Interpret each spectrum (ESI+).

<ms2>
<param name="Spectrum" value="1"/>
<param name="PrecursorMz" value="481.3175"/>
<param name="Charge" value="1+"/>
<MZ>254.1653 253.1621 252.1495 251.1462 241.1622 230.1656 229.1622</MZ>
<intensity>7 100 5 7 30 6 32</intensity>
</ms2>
Unassigned. Observed at 3.5 min.

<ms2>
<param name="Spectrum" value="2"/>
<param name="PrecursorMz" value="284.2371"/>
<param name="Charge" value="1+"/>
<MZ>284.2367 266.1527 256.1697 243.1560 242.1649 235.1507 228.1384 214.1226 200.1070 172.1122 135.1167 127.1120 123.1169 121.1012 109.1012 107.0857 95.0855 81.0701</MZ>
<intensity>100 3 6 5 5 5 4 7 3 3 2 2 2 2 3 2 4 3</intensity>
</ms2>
Composition C20H30N+; not identified further. This scan alone may not settle the call. Observed at 3.6 min.

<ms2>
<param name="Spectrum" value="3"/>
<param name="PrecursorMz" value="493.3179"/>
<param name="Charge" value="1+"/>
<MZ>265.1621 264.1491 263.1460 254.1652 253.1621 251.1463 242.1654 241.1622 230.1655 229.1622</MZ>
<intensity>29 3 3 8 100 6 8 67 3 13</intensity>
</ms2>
Not annotated. Observed at 3.6 min.

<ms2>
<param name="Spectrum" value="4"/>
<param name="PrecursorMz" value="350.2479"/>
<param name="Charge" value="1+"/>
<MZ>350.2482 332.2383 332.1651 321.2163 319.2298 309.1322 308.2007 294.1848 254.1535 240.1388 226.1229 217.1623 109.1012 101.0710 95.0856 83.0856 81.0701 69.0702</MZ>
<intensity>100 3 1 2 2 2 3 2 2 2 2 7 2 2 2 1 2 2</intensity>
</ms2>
Best ion formula, uncertain: C24H32NO+. Confidence 0.57. Observed at 3.6 min.
Fragment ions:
  m/z 350.2482 C24H32NO+ precursor
  m/z 332.2383 C24H30N+
  m/z 319.2298 C23H29N+•
  m/z 308.2007 C21H26NO+
  m/z 294.1848 C20H24NO+
  m/z 254.1535 C17H20NO+
  m/z 240.1388 C16H18NO+
  m/z 226.1229 C15H16NO+
  m/z 109.1012 C8H13+
  m/z 95.0856 C7H11+
  m/z 83.0856 C6H11+
  m/z 81.0701 C6H9+
  m/z 69.0702 C5H9+
Structure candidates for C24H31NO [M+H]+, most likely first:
  9% Abiraterone, CC12CCC(O)CC1=CCC1C2CCC2(C)C(c3cccnc3)=CCC12
  3% CC12CCC3C(CCC4CC(O)CCC43C)C1=CC=C2c1cccnc1
  88% other

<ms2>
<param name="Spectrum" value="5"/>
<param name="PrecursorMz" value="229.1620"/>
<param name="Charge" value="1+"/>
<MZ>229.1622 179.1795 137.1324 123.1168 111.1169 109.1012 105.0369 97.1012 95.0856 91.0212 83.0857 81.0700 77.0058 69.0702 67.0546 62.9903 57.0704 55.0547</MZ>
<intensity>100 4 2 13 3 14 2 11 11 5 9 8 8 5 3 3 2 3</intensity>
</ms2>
Likely formula C13H24OS ([M+H]+, ion C13H25OS+). Confidence 0.89. Observed at 3.6 min.
Fragment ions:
  m/z 229.1622 C13H25OS+ precursor
  m/z 179.1795 C13H23+
  m/z 137.1324 C10H17+
  m/z 123.1168 C9H15+
  m/z 111.1169 C8H15+
  m/z 109.1012 C8H13+
  m/z 105.0369 C4H9OS+
  m/z 97.1012 C7H13+
  m/z 95.0856 C7H11+
  m/z 91.0212 C3H7OS+
  m/z 83.0857 C6H11+
  m/z 81.0700 C6H9+
  m/z 77.0058 C2H5OS+
  m/z 69.0702 C5H9+
  m/z 67.0546 C5H7+
  m/z 62.9903 CH3OS+
  m/z 57.0704 C4H9+
  m/z 55.0547 C4H7+

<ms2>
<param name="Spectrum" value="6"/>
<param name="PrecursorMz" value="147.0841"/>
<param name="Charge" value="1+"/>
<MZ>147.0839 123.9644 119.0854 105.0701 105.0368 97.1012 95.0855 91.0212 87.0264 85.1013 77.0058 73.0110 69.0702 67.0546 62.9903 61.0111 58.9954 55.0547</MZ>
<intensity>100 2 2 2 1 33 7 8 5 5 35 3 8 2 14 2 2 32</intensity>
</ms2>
Likely formula C7H14OS ([M+H]+, ion C7H15OS+). Confidence 0.85. Observed at 3.7 min.
Fragment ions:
  m/z 147.0839 C7H15OS+ precursor
  m/z 97.1012 C7H13+
  m/z 95.0855 C7H11+
  m/z 91.0212 C3H7OS+
  m/z 87.0264 C4H7S+
  m/z 85.1013 C6H13+
  m/z 77.0058 C2H5OS+
  m/z 73.0110 C3H5S+
  m/z 69.0702 C5H9+
  m/z 67.0546 C5H7+
  m/z 62.9903 CH3OS+
  m/z 61.0111 C2H5S+
  m/z 58.9954 C2H3S+
  m/z 55.0547 C4H7+

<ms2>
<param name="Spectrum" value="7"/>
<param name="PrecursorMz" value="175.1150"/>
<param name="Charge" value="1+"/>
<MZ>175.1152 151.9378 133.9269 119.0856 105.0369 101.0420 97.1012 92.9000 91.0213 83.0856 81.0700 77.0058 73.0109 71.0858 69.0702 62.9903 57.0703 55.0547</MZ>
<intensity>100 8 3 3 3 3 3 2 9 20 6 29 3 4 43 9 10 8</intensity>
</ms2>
Likely formula C9H18OS ([M+H]+, ion C9H19OS+). Confidence 0.78. Observed at 3.7 min.
Fragment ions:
  m/z 175.1152 C9H19OS+ precursor
  m/z 105.0369 C4H9OS+
  m/z 101.0420 C5H9S+
  m/z 97.1012 C7H13+
  m/z 91.0213 C3H7OS+
  m/z 83.0856 C6H11+
  m/z 81.0700 C6H9+
  m/z 77.0058 C2H5OS+
  m/z 73.0109 C3H5S+
  m/z 71.0858 C5H11+
  m/z 69.0702 C5H9+
  m/z 62.9903 CH3OS+
  m/z 57.0703 C4H9+
  m/z 55.0547 C4H7+

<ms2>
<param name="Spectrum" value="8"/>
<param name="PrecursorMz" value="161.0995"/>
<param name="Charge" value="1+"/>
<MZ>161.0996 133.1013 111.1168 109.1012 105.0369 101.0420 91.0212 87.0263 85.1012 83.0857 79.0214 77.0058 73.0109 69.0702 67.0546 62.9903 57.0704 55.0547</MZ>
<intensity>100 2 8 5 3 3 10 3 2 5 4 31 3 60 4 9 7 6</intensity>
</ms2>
Likely formula C8H16OS ([M+H]+, ion C8H17OS+). Confidence 0.85. Observed at 3.7 min.
Fragment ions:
  m/z 161.0996 C8H17OS+ precursor
  m/z 111.1168 C8H15+
  m/z 109.1012 C8H13+
  m/z 105.0369 C4H9OS+
  m/z 101.0420 C5H9S+
  m/z 91.0212 C3H7OS+
  m/z 87.0263 C4H7S+
  m/z 83.0857 C6H11+
  m/z 79.0214 C2H7OS+
  m/z 77.0058 C2H5OS+
  m/z 73.0109 C3H5S+
  m/z 69.0702 C5H9+
  m/z 67.0546 C5H7+
  m/z 62.9903 CH3OS+
  m/z 57.0704 C4H9+
  m/z 55.0547 C4H7+
Structure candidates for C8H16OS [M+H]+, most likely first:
  22% 1-sulfinyloctane, CCCCCCCC=S=O
  4% 3-butyl-1-oxido-2,3,4,5-tetrahydrothiophen-1-ium, CCCCC1CC[S+]([O-])C1
  4% 2,4,6-trimethylthiane 1-oxide, CC1CC(C)S(=O)C(C)C1
  70% other

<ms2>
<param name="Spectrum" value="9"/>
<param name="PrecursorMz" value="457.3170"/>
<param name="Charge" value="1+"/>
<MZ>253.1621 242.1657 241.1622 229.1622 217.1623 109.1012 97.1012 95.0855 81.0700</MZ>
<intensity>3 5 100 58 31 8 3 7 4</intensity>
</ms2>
Likely formula C13H24OS ([2M+H]+, ion C26H49O2S2+). Another ion of the same compound would help confirm this. Confidence 0.71. Observed at 3.8 min.
Fragment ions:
  m/z 241.1622 C14H25OS+
  m/z 229.1622 C13H25OS+
  m/z 217.1623 C12H25OS+
  m/z 109.1012 C8H13+
  m/z 95.0855 C7H11+

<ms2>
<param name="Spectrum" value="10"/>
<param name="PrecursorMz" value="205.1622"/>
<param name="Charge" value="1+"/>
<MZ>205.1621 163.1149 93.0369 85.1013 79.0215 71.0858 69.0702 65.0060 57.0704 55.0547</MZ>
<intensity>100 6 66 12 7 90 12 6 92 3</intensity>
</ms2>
Likely formula C11H24OS ([M+H]+, ion C11H25OS+). Confidence 0.89. Observed at 3.8 min.
Fragment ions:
  m/z 205.1621 C11H25OS+ precursor
  m/z 163.1149 C8H19OS+
  m/z 93.0369 C3H9OS+
  m/z 85.1013 C6H13+
  m/z 79.0215 C2H7OS+
  m/z 71.0858 C5H11+
  m/z 69.0702 C5H9+
  m/z 65.0060 CH5OS+
  m/z 57.0704 C4H9+

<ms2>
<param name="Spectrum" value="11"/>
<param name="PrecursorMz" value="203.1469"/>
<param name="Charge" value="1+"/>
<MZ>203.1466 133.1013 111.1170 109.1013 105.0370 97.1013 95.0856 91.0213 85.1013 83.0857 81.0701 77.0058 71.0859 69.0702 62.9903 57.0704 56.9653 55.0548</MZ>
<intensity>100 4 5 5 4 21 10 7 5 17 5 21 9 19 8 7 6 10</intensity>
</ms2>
Likely formula C11H22OS ([M+H]+, ion C11H23OS+). Confidence 0.75. Observed at 3.9 min.
Fragment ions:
  m/z 203.1466 C11H23OS+ precursor
  m/z 111.1170 C8H15+
  m/z 109.1013 C8H13+
  m/z 105.0370 C4H9OS+
  m/z 97.1013 C7H13+
  m/z 95.0856 C7H11+
  m/z 91.0213 C3H7OS+
  m/z 85.1013 C6H13+
  m/z 83.0857 C6H11+
  m/z 81.0701 C6H9+
  m/z 77.0058 C2H5OS+
  m/z 71.0859 C5H11+
  m/z 69.0702 C5H9+
  m/z 62.9903 CH3OS+
  m/z 57.0704 C4H9+
  m/z 55.0548 C4H7+

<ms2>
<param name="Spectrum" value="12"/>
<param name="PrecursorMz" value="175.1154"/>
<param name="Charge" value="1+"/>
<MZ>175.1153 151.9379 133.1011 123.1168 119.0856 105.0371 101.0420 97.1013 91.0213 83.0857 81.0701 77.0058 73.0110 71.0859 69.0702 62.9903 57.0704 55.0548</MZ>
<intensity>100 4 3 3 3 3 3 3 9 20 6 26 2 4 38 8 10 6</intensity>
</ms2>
Likely formula C9H18OS ([M+H]+, ion C9H19OS+). Confidence 0.78. Observed at 3.9 min.
Fragment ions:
  m/z 175.1153 C9H19OS+ precursor
  m/z 123.1168 C9H15+
  m/z 105.0371 C4H9OS+
  m/z 101.0420 C5H9S+
  m/z 97.1013 C7H13+
  m/z 91.0213 C3H7OS+
  m/z 83.0857 C6H11+
  m/z 81.0701 C6H9+
  m/z 77.0058 C2H5OS+
  m/z 73.0110 C3H5S+
  m/z 71.0859 C5H11+
  m/z 69.0702 C5H9+
  m/z 62.9903 CH3OS+
  m/z 57.0704 C4H9+
  m/z 55.0548 C4H7+

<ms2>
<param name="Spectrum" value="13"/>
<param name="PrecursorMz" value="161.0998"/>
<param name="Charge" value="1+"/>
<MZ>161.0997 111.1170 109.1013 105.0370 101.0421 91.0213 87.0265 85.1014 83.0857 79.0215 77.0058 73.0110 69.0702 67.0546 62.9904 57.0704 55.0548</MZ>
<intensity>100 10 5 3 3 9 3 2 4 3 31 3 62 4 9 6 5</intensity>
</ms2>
Likely formula C8H16OS ([M+H]+, ion C8H17OS+). Confidence 0.85. Observed at 3.9 min.
Fragment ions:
  m/z 161.0997 C8H17OS+ precursor
  m/z 111.1170 C8H15+
  m/z 109.1013 C8H13+
  m/z 105.0370 C4H9OS+
  m/z 101.0421 C5H9S+
  m/z 91.0213 C3H7OS+
  m/z 87.0265 C4H7S+
  m/z 83.0857 C6H11+
  m/z 79.0215 C2H7OS+
  m/z 77.0058 C2H5OS+
  m/z 73.0110 C3H5S+
  m/z 69.0702 C5H9+
  m/z 67.0546 C5H7+
  m/z 62.9904 CH3OS+
  m/z 57.0704 C4H9+
  m/z 55.0548 C4H7+
Structure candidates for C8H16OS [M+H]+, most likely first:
  22% 1-sulfinyloctane, CCCCCCCC=S=O
  4% 3-butyl-1-oxido-2,3,4,5-tetrahydrothiophen-1-ium, CCCCC1CC[S+]([O-])C1
  4% 2,4,6-trimethylthiane 1-oxide, CC1CC(C)S(=O)C(C)C1
  70% other

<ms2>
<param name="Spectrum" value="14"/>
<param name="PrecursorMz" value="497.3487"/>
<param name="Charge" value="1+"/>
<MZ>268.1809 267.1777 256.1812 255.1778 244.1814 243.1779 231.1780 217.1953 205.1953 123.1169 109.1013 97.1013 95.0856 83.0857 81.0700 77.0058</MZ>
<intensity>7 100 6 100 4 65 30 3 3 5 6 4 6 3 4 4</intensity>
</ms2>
Fragments with one fitting formula: 109.1013 C8H13+, 95.0856 C7H11+. Candidate ion formulas, none certain: C29H53O2S2+, score 0.10. Observed at 3.9 min.

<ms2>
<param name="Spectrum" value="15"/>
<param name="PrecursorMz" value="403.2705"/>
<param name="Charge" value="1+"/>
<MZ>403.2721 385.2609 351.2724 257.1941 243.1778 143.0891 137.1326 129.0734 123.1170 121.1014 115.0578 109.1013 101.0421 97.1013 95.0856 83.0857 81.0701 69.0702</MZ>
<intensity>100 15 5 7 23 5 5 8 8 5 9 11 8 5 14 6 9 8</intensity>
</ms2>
Precursor loses H2O to 385.2609. Fragments with one fitting formula: 137.1326 C10H17+, 123.1170 C9H15+, 121.1014 C9H13+, 109.1013 C8H13+, 97.1013 C7H13+, 95.0856 C7H11+, 83.0857 C6H11+, 81.0701 C6H9+, 69.0702 C5H9+. Observed at 3.9 min.

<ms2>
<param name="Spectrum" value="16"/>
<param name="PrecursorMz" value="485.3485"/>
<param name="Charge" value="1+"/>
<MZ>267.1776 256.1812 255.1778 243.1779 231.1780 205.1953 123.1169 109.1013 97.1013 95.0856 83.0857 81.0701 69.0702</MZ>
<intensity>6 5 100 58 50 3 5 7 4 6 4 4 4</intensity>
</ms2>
Best ion formula, uncertain: C28H45N4O3+. This scan alone may not settle the call. Much of the strong signal is not assigned to this ion. Observed at 4.0 min.

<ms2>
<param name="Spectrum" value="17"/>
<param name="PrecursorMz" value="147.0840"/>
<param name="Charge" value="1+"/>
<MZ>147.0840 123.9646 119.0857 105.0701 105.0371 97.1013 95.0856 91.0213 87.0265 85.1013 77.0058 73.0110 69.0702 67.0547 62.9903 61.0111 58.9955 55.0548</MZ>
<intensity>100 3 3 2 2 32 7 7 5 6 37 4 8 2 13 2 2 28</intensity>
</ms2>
Likely formula C7H14OS ([M+H]+, ion C7H15OS+). Confidence 0.85. Observed at 4.1 min.
Fragment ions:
  m/z 147.0840 C7H15OS+ precursor
  m/z 105.0371 C4H9OS+
  m/z 97.1013 C7H13+
  m/z 95.0856 C7H11+
  m/z 91.0213 C3H7OS+
  m/z 87.0265 C4H7S+
  m/z 85.1013 C6H13+
  m/z 77.0058 C2H5OS+
  m/z 73.0110 C3H5S+
  m/z 69.0702 C5H9+
  m/z 67.0547 C5H7+
  m/z 62.9903 CH3OS+
  m/z 61.0111 C2H5S+
  m/z 58.9955 C2H3S+
  m/z 55.0548 C4H7+

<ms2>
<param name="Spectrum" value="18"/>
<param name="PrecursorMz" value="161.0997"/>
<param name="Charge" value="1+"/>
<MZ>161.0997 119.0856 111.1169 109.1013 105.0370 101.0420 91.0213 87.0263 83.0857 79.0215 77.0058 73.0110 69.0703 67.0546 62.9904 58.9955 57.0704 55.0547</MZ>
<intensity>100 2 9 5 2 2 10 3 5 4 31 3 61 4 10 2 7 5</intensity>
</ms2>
Likely formula C8H16OS ([M+H]+, ion C8H17OS+). Confidence 0.85. Observed at 4.1 min.
Fragment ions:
  m/z 161.0997 C8H17OS+ precursor
  m/z 111.1169 C8H15+
  m/z 109.1013 C8H13+
  m/z 91.0213 C3H7OS+
  m/z 87.0263 C4H7S+
  m/z 83.0857 C6H11+
  m/z 79.0215 C2H7OS+
  m/z 77.0058 C2H5OS+
  m/z 73.0110 C3H5S+
  m/z 69.0703 C5H9+
  m/z 67.0546 C5H7+
  m/z 62.9904 CH3OS+
  m/z 57.0704 C4H9+
  m/z 55.0547 C4H7+
Structure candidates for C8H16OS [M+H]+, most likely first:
  22% 1-sulfinyloctane, CCCCCCCC=S=O
  4% 3-butyl-1-oxido-2,3,4,5-tetrahydrothiophen-1-ium, CCCCC1CC[S+]([O-])C1
  4% 2,4,6-trimethylthiane 1-oxide, CC1CC(C)S(=O)C(C)C1
  70% other

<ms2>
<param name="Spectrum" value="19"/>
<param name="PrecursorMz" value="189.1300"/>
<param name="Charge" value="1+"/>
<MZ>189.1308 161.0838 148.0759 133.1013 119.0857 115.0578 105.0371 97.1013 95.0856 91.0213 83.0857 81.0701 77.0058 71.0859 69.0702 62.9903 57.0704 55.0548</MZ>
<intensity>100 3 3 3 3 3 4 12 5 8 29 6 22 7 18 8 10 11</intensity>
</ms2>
Likely formula C10H20OS ([M+H]+, ion C10H21OS+). Confidence 0.90. Observed at 4.1 min.
Fragment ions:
  m/z 189.1308 C10H21OS+ precursor
  m/z 115.0578 C6H11S+
  m/z 105.0371 C4H9OS+
  m/z 97.1013 C7H13+
  m/z 95.0856 C7H11+
  m/z 91.0213 C3H7OS+
  m/z 83.0857 C6H11+
  m/z 81.0701 C6H9+
  m/z 77.0058 C2H5OS+
  m/z 71.0859 C5H11+
  m/z 69.0702 C5H9+
  m/z 62.9903 CH3OS+
  m/z 57.0704 C4H9+
  m/z 55.0548 C4H7+

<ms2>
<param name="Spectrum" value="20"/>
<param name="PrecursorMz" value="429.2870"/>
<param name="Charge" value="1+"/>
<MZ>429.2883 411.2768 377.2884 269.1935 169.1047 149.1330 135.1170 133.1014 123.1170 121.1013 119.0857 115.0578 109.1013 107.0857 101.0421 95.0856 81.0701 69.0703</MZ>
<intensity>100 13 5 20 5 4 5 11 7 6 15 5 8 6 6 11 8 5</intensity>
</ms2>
Precursor loses H2O to 411.2768. Fragments with one fitting formula: 149.1330 C11H17+, 135.1170 C10H15+, 133.1014 C10H13+, 123.1170 C9H15+, 121.1013 C9H13+, 119.0857 C9H11+, 109.1013 C8H13+, 107.0857 C8H11+, 95.0856 C7H11+, 81.0701 C6H9+, 69.0703 C5H9+. Candidate ion formulas, none certain: C24H45O2S2+, score 0.24. Observed at 4.1 min.

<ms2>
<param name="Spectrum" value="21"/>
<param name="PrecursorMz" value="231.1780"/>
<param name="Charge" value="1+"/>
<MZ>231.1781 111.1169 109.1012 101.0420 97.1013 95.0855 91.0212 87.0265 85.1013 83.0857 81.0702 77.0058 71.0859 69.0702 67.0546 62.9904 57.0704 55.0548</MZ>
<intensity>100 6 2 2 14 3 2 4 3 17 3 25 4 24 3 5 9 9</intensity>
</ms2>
Likely formula C13H26OS ([M+H]+, ion C13H27OS+). Confidence 0.76. Observed at 4.2 min.
Fragment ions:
  m/z 231.1781 C13H27OS+ precursor
  m/z 111.1169 C8H15+
  m/z 109.1012 C8H13+
  m/z 101.0420 C5H9S+
  m/z 97.1013 C7H13+
  m/z 95.0855 C7H11+
  m/z 91.0212 C3H7OS+
  m/z 87.0265 C4H7S+
  m/z 85.1013 C6H13+
  m/z 83.0857 C6H11+
  m/z 81.0702 C6H9+
  m/z 77.0058 C2H5OS+
  m/z 71.0859 C5H11+
  m/z 69.0702 C5H9+
  m/z 67.0546 C5H7+
  m/z 62.9904 CH3OS+
  m/z 57.0704 C4H9+
  m/z 55.0548 C4H7+
Structure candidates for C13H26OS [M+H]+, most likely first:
  11% 1-sulfinyltridecane, CCCCCCCCCCCCC=S=O
  89% other

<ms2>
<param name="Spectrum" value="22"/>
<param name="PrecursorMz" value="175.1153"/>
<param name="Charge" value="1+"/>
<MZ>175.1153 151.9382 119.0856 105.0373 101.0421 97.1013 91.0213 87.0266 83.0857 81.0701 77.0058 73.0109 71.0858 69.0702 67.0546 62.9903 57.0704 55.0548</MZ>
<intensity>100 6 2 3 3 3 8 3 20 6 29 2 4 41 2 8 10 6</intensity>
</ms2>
Likely formula C9H18OS ([M+H]+, ion C9H19OS+). Confidence 0.78. Observed at 4.2 min.
Fragment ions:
  m/z 175.1153 C9H19OS+ precursor
  m/z 105.0373 C4H9OS+
  m/z 101.0421 C5H9S+
  m/z 97.1013 C7H13+
  m/z 91.0213 C3H7OS+
  m/z 87.0266 C4H7S+
  m/z 83.0857 C6H11+
  m/z 81.0701 C6H9+
  m/z 77.0058 C2H5OS+
  m/z 73.0109 C3H5S+
  m/z 71.0858 C5H11+
  m/z 69.0702 C5H9+
  m/z 67.0546 C5H7+
  m/z 62.9903 CH3OS+
  m/z 57.0704 C4H9+
  m/z 55.0548 C4H7+

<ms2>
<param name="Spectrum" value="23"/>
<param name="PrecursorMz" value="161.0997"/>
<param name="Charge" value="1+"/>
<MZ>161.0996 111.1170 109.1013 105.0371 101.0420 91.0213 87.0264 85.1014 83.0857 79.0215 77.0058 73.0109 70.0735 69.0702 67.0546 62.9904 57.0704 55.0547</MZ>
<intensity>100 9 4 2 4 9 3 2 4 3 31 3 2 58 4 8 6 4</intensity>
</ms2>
Likely formula C8H16OS ([M+H]+, ion C8H17OS+). Confidence 0.85. Observed at 4.3 min.
Fragment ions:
  m/z 161.0996 C8H17OS+ precursor
  m/z 111.1170 C8H15+
  m/z 109.1013 C8H13+
  m/z 105.0371 C4H9OS+
  m/z 101.0420 C5H9S+
  m/z 91.0213 C3H7OS+
  m/z 87.0264 C4H7S+
  m/z 83.0857 C6H11+
  m/z 79.0215 C2H7OS+
  m/z 77.0058 C2H5OS+
  m/z 73.0109 C3H5S+
  m/z 69.0702 C5H9+
  m/z 67.0546 C5H7+
  m/z 62.9904 CH3OS+
  m/z 57.0704 C4H9+
  m/z 55.0547 C4H7+
Structure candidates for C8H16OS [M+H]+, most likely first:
  22% 1-sulfinyloctane, CCCCCCCC=S=O
  4% 3-butyl-1-oxido-2,3,4,5-tetrahydrothiophen-1-ium, CCCCC1CC[S+]([O-])C1
  4% 2,4,6-trimethylthiane 1-oxide, CC1CC(C)S(=O)C(C)C1
  70% other

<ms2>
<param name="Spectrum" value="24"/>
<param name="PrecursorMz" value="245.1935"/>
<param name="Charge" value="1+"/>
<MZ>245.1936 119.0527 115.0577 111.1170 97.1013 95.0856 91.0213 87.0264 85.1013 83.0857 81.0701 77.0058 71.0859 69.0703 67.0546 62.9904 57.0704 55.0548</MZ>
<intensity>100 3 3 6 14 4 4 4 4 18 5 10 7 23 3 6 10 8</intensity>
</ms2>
Likely formula C14H28OS ([M+H]+, ion C14H29OS+). Confidence 0.80. Observed at 4.3 min.
Fragment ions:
  m/z 245.1936 C14H29OS+ precursor
  m/z 119.0527 C5H11OS+
  m/z 115.0577 C6H11S+
  m/z 111.1170 C8H15+
  m/z 97.1013 C7H13+
  m/z 95.0856 C7H11+
  m/z 91.0213 C3H7OS+
  m/z 87.0264 C4H7S+
  m/z 85.1013 C6H13+
  m/z 83.0857 C6H11+
  m/z 81.0701 C6H9+
  m/z 77.0058 C2H5OS+
  m/z 71.0859 C5H11+
  m/z 69.0703 C5H9+
  m/z 67.0546 C5H7+
  m/z 62.9904 CH3OS+
  m/z 57.0704 C4H9+
  m/z 55.0548 C4H7+

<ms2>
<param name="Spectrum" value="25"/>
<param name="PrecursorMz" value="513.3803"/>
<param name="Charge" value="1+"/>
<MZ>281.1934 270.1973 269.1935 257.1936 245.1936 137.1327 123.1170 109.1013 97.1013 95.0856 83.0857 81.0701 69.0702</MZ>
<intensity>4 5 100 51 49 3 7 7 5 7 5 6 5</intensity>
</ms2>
The ion at 257.1936 would be the monomer if this is a proton-bound dimer. Fragments with one fitting formula: 123.1170 C9H15+, 109.1013 C8H13+, 97.1013 C7H13+, 95.0856 C7H11+, 81.0701 C6H9+, 69.0702 C5H9+. Observed at 4.3 min.

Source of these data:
Source given for the study: environmental samples
Instrument: Q Exactive
Study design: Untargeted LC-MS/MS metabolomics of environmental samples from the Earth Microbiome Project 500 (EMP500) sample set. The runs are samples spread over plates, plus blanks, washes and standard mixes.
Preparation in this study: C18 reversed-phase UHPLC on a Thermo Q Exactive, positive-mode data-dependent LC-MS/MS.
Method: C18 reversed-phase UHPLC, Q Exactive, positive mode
Title: EMP 500 Metabolomics
Repository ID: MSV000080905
